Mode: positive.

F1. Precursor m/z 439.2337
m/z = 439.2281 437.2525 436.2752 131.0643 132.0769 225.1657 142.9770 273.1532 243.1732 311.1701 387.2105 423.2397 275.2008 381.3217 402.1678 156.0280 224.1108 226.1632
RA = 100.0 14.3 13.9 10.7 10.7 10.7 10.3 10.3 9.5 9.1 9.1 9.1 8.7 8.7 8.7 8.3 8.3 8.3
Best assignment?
Ion formula probably C21H36NaO8+. Another ion of the same compound would help confirm this. RT = 277 s

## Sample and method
Organism or sample type: Homo sapiens
Mass spectrometer: maXis
Sample: material: skin swab
Project: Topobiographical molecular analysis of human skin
